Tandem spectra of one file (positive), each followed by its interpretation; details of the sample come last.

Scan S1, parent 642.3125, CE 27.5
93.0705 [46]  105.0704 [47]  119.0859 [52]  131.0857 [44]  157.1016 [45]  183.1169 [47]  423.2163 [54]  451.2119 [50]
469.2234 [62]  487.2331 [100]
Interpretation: Tentative composition C31H48NO13+. Confidence 0.60.
Assigned peaks: 183.1169 C14H15+ | 157.1016 C12H13+ | 131.0857 C10H11+ | 119.0859 C9H11+ | 105.0704 C8H9+ | 93.0705 C7H9+

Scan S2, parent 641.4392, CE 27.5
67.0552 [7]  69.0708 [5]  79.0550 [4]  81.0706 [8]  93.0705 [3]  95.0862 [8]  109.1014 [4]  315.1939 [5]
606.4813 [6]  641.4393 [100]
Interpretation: By mass alone: 109.1014 C8H13+, 95.0862 C7H11+, 93.0705 C7H9+, 81.0706 C6H9+, 79.0550 C6H7+.

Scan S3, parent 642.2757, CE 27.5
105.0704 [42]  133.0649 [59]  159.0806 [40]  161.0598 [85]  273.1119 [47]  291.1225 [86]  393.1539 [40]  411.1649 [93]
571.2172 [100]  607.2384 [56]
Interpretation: Tentative composition C30H44NO14+. Confidence 0.84.
Assigned peaks: 607.2384 C30H39O13+ (H2O + NH3 lost) | 571.2172 C30H35O11+ (H9NO3 lost) | 411.1649 C20H27O9+ | 273.1119 C16H17O4+ | 161.0598 C10H9O2+ | 159.0806 C11H11O+ | 133.0649 C9H9O+ | 105.0704 C8H9+

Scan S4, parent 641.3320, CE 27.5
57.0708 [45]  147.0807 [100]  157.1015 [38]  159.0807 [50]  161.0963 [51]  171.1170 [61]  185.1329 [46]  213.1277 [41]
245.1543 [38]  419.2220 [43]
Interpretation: Likely formula C36H48O10 ([M+H]+, ion C36H49O10+). Confidence 0.85.
Assigned peaks: 419.2220 C27H31O4+ | 245.1543 C16H21O2+ | 213.1277 C15H17O+ | 185.1329 C14H17+ | 171.1170 C13H15+ | 161.0963 C11H13O+ | 159.0807 C11H11O+ | 157.1015 C12H13+ | 147.0807 C10H11O+ | 57.0708 C4H9+

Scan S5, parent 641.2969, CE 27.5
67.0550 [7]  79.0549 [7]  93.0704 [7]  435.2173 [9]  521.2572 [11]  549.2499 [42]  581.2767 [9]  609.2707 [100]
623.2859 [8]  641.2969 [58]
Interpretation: Formula candidates: C36H41N4O7+ (87% of fragment height). Mass differences fit CH4O to 609.2707. By mass alone: 93.0704 C7H9+, 79.0549 C6H7+.

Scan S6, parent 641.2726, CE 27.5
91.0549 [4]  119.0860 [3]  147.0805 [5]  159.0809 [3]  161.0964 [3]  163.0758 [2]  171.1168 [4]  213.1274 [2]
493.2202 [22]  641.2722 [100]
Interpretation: Formula candidates: C36H42NaO9+ (91% of fragment height). By mass alone: 171.1168 C13H15+, 147.0805 C10H11O+, 119.0860 C9H11+, 91.0549 C7H7+. Commonly read as 91.0549 (benzyl or tropylium), though other structures fit.

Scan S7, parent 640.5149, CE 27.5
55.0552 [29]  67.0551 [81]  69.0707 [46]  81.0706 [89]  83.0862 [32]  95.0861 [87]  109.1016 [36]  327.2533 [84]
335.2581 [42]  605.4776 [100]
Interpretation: Tentative composition C37H70NO7+.
Assigned peaks: 605.4776 C37H65O6+ (H2O + NH3 lost) | 335.2581 C21H35O3+ | 327.2533 C19H35O4+ | 109.1016 C8H13+ | 95.0861 C7H11+ | 83.0862 C6H11+ | 81.0706 C6H9+ | 69.0707 C5H9+ | 67.0551 C5H7+ | 55.0552 C4H7+

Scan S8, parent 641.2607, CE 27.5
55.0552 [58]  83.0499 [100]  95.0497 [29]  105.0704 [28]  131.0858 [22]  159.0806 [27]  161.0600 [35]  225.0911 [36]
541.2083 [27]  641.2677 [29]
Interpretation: By mass alone: 131.0858 C10H11+, 105.0704 C8H9+, 95.0497 C6H7O+, 83.0499 C5H7O+.

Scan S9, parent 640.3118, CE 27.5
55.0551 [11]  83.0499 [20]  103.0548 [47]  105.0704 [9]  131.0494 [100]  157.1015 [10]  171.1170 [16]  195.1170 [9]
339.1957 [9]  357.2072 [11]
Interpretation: Likely formula C35H42O10 ([M+NH4]+, ion C35H46NO10+). Confidence 0.81.
Assigned peaks: 357.2072 C22H29O4+ | 339.1957 C22H27O3+ | 195.1170 C15H15+ | 171.1170 C13H15+ | 157.1015 C12H13+ | 131.0494 C9H7O+ | 105.0704 C8H9+ | 103.0548 C8H7+ | 83.0499 C5H7O+ | 55.0551 C4H7+
Chance of each structure for C35H42O10 [M+NH4]+: CC(=O)OC1C2=C(C)C(=O)CC(C(OC(C)=O)C3C(C)(CCC(OC(=O)C=Cc4ccccc4)C34CO4)C1OC(C)=O)C2(C)C 0.11 | Taxuspine B, CC(=O)OC1CC2C(OC(C)=O)C=C3CC(C)(C(=O)C(O)C(=C1C)C2(C)C)C(OC(C)=O)CC3OC(=O)C=Cc1ccccc1 0.08 | CC(=O)OC1C2C(COC(=O)C=Cc3ccccc3)=CCCC2(C)C(OC(C)=O)C(OC(C)=O)C23OC2(C)C(=O)CC1C3(C)C 0.04 | other 0.77

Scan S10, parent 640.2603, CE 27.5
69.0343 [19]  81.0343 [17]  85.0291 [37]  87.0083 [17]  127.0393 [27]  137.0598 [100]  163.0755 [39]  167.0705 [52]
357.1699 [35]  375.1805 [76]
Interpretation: Likely formula C30H38O14 ([M+NH4]+, ion C30H42NO14+). Confidence 0.80.
Assigned peaks: 375.1805 C21H27O6+ | 357.1699 C21H25O5+ | 167.0705 C9H11O3+ | 163.0755 C10H11O2+ | 137.0598 C8H9O2+ | 127.0393 C6H7O3+ | 87.0083 C3H3O3+ | 85.0291 C4H5O2+ | 81.0343 C5H5O+ | 69.0343 C4H5O+

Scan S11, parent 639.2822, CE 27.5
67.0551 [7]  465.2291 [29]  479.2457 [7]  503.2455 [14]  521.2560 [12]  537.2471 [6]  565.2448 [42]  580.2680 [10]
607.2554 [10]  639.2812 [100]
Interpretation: Tentative composition C36H39N4O7+. Confidence 0.61.
Assigned peaks: 639.2812 C36H39N4O7+ (precursor) | 607.2554 C35H35N4O6+ (CH4O lost) | 580.2680 C34H36N4O5+• | 565.2448 C33H33N4O5+ (C3H6O2 lost) | 537.2471 C29H35N3O7+• | 67.0551 C5H7+

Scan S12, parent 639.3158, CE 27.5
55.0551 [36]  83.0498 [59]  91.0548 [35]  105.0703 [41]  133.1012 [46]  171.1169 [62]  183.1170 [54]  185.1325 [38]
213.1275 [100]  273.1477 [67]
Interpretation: By mass alone: 171.1169 C13H15+, 133.1012 C10H13+, 105.0703 C8H9+, 91.0548 C7H7+, 83.0498 C5H7O+. Commonly read as 91.0548 (benzyl or tropylium), though other structures fit.

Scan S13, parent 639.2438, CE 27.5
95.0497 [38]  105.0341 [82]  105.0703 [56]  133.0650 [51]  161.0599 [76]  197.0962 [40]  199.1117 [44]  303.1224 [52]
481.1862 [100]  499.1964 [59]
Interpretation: Tentative composition C34H39O12+. Confidence 0.77.
Assigned peaks: 499.1964 C27H31O9+ | 481.1862 C27H29O8+ | 199.1117 C14H15O+ | 197.0962 C14H13O+ | 161.0599 C10H9O2+ | 133.0650 C9H9O+ | 105.0703 C8H9+ | 105.0341 C7H5O+ | 95.0497 C6H7O+

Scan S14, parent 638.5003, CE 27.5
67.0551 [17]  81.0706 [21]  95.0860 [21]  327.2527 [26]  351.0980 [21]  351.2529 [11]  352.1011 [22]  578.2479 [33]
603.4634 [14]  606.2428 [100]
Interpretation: Tentative composition C37H68NO7+. Much of the strong signal is not assigned to this ion.

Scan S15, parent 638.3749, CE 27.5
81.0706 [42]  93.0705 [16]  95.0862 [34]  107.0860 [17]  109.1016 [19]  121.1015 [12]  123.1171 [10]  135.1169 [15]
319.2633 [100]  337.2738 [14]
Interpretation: Likely formula C30H52O13 ([M+NH4]+, ion C30H56NO13+). Confidence 0.70.
Assigned peaks: 337.2738 C21H37O3+ | 319.2633 C21H35O2+ | 135.1169 C10H15+ | 123.1171 C9H15+ | 121.1015 C9H13+ | 109.1016 C8H13+ | 107.0860 C8H11+ | 95.0862 C7H11+ | 93.0705 C7H9+ | 81.0706 C6H9+

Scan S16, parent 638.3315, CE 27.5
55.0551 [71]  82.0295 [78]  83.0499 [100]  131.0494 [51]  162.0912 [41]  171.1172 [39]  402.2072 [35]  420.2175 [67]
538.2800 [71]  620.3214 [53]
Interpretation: Formula candidates: C36H48NO9+ (86% of fragment height). Assuming C36H48NO9+: assigned ions: 620.3214 C36H46NO8+, 538.2800 C31H40NO7+, 420.2175 C26H30NO4+, 402.2072 C26H28NO3+, 171.1172 C13H15+, 162.0912 C10H12NO+, 131.0494 C9H7O+, 83.0499 C5H7O+, 82.0295 C4H4NO+, 55.0551 C4H7+. Mass differences fit H2O to 620.3214.

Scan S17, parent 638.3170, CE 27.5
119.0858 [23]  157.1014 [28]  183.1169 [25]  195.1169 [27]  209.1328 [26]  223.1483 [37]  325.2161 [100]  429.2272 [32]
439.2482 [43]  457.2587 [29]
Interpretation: Tentative composition C32H48NO12+. Confidence 0.81.
Assigned peaks: 457.2587 C27H37O6+ | 439.2482 C27H35O5+ | 429.2272 C25H33O6+ | 325.2161 C22H29O2+ | 223.1483 C17H19+ | 209.1328 C16H17+ | 195.1169 C15H15+ | 183.1169 C14H15+ | 157.1014 C12H13+ | 119.0858 C9H11+

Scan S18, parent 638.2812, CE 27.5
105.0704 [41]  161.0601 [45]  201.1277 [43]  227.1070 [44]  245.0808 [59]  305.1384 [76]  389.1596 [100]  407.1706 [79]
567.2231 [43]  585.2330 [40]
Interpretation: Tentative composition C31H44NO13+. Confidence 0.73.
Assigned peaks: 585.2330 C31H37O11+ (2 H2O + NH3 lost) | 567.2231 C31H35O10+ (H9NO3 lost) | 407.1706 C21H27O8+ | 389.1596 C21H25O7+ | 305.1384 C17H21O5+ | 245.0808 C14H13O4+ | 227.1070 C15H15O2+ | 201.1277 C14H17O+ | 161.0601 C10H9O2+ | 105.0704 C8H9+

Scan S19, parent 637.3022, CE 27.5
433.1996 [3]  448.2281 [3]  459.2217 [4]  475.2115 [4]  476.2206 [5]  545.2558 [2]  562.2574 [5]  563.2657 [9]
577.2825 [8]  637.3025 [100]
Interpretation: Likely formula C37H40N4O6 ([M+H]+, ion C37H41N4O6+). Class: Tetrapyrroles and derivatives. Confidence 0.84.
Assigned peaks: 637.3025 C37H41N4O6+ (precursor) | 577.2825 C35H37N4O4+ (C2H4O2 lost) | 563.2657 C34H35N4O4+ (C3H6O2 lost) | 562.2574 C34H34N4O4+• | 545.2558 C34H33N4O3+ (C3H8O3 lost) | 459.2217 C32H29NO2+• | 448.2281 C31H30NO2+ | 433.1996 C25H27N3O4+•

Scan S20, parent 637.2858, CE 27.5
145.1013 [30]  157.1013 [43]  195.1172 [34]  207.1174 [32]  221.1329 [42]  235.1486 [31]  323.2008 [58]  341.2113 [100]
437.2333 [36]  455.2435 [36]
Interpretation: Tentative composition C32H45O13+. Confidence 0.80.
Assigned peaks: 455.2435 C27H35O6+ | 437.2333 C27H33O5+ | 341.2113 C22H29O3+ | 323.2008 C22H27O2+ | 235.1486 C18H19+ | 221.1329 C17H17+ | 207.1174 C16H15+ | 195.1172 C15H15+ | 157.1013 C12H13+ | 145.1013 C11H13+
Chance of each structure for C32H44O13 [M+H]+: Baccatin I, CC(=O)OC1CC2C(OC(C)=O)C3C4(CO4)C(OC(C)=O)CC(OC(C)=O)C3(C)C(OC(C)=O)C(OC(C)=O)C(=C1C)C2(C)C 0.14 | 1-Dehydroxybaccatin IV, CC(=O)OC1CC2C(OC(C)=O)C3C4(OC(C)=O)COC4CC(OC(C)=O)C3(C)C(OC(C)=O)C(OC(C)=O)C(=C1C)C2(C)C 0.10 | other 0.76

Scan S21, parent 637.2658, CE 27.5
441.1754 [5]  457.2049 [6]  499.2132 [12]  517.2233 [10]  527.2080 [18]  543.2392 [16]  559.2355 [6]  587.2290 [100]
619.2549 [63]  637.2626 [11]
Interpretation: Likely formula C36H36N4O7 ([M+H]+, ion C36H37N4O7+). Class: Tetrapyrroles and derivatives. Confidence 0.87.
Assigned peaks: 637.2626 C36H37N4O7+ (precursor) | 619.2549 C36H35N4O6+ (H2O lost) | 587.2290 C35H31N4O5+ (CH6O2 lost) | 559.2355 C34H31N4O4+ (C2H6O3 lost)

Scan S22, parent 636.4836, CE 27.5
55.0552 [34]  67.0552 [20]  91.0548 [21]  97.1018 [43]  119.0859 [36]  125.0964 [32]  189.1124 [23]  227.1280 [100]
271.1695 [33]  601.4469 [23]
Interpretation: Likely formula C37H62O7 ([M+NH4]+, ion C37H66NO7+). Confidence 0.83.
Assigned peaks: 601.4469 C37H61O6+ (H2O + NH3 lost) | 271.1695 C18H23O2+ | 227.1280 C12H19O4+ | 189.1124 C9H17O4+ | 125.0964 C8H13O+ | 119.0859 C9H11+ | 97.1018 C7H13+ | 91.0548 C7H7+ | 67.0552 C5H7+ | 55.0552 C4H7+

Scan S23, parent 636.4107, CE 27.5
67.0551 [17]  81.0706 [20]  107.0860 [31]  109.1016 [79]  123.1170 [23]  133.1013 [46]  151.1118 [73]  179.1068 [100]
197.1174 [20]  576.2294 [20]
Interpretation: Tentative composition C35H58NO9+. Confidence 0.55.
Assigned peaks: 197.1174 C11H17O3+ | 179.1068 C11H15O2+ | 151.1118 C10H15O+ | 133.1013 C10H13+ | 123.1170 C9H15+ | 109.1016 C8H13+ | 107.0860 C8H11+ | 81.0706 C6H9+ | 67.0551 C5H7+

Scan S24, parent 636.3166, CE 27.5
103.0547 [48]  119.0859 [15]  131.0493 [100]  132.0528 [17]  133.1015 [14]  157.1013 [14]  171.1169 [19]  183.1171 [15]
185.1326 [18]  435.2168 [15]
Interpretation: Tentative composition C36H46NO9+. Class: Prenol lipids. Confidence 0.60.
Assigned peaks: 435.2168 C27H31O5+ | 185.1326 C14H17+ | 183.1171 C14H15+ | 171.1169 C13H15+ | 157.1013 C12H13+ | 133.1015 C10H13+ | 131.0493 C9H7O+ | 119.0859 C9H11+ | 103.0547 C8H7+

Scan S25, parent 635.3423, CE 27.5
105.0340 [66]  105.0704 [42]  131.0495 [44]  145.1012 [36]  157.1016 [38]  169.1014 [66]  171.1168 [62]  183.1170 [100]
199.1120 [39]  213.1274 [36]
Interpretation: Tentative composition C34H51O11+. Confidence 0.84.
Assigned peaks: 213.1274 C15H17O+ | 199.1120 C14H15O+ | 183.1170 C14H15+ | 171.1168 C13H15+ | 169.1014 C13H13+ | 157.1016 C12H13+ | 145.1012 C11H13+ | 131.0495 C9H7O+ | 105.0704 C8H9+ | 105.0340 C7H5O+

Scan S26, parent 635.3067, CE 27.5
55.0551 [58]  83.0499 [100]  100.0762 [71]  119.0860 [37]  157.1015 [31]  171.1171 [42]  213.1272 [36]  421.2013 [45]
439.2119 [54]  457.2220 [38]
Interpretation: Tentative composition C33H47O12+. Confidence 0.58.
Assigned peaks: 457.2220 C26H33O7+ | 439.2119 C26H31O6+ | 213.1272 C15H17O+ | 171.1171 C13H15+ | 157.1015 C12H13+ | 119.0860 C9H11+ | 83.0499 C5H7O+ | 55.0551 C4H7+

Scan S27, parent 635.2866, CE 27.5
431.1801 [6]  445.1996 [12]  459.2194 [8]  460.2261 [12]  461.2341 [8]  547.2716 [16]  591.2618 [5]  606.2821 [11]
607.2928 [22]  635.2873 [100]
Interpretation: Likely formula C37H38N4O6 ([M+H]+, ion C37H39N4O6+). Confidence 0.75.
Assigned peaks: 635.2873 C37H39N4O6+ (precursor) | 607.2928 C36H39N4O5+ (CO lost) | 591.2618 C35H35N4O5+ (C2H4O lost) | 547.2716 C34H35N4O3+ (C3H4O3 lost) | 445.1996 C26H27N3O4+• | 431.1801 C34H23+

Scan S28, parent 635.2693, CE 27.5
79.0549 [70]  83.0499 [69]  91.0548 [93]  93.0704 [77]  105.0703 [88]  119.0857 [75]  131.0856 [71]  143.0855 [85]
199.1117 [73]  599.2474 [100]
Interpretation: Tentative composition C32H43O13+. Confidence 0.63.
Assigned peaks: 199.1117 C14H15O+ | 143.0855 C11H11+ | 131.0856 C10H11+ | 119.0857 C9H11+ | 105.0703 C8H9+ | 93.0704 C7H9+ | 91.0548 C7H7+ | 83.0499 C5H7O+ | 79.0549 C6H7+

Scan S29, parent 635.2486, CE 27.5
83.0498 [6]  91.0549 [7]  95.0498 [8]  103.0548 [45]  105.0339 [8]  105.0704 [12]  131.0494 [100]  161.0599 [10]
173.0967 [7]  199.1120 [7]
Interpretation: Likely formula C35H38O11 ([M+H]+, ion C35H39O11+). Confidence 0.77.
Assigned peaks: 199.1120 C14H15O+ | 173.0967 C12H13O+ | 161.0599 C10H9O2+ | 131.0494 C9H7O+ | 105.0704 C8H9+ | 105.0339 C7H5O+ | 103.0548 C8H7+ | 95.0498 C6H7O+ | 91.0549 C7H7+ | 83.0498 C5H7O+

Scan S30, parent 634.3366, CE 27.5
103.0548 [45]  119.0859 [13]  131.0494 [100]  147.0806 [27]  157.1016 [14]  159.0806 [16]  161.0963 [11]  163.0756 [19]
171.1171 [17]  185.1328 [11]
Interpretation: Formula candidates: C37H48NO8+ (96% of fragment height). By mass alone: 171.1171 C13H15+, 157.1016 C12H13+, 119.0859 C9H11+, 103.0548 C8H7+.

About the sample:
Species named by the depositors: Melia azedarach
Mass spectrometer: Q Exactive
Project: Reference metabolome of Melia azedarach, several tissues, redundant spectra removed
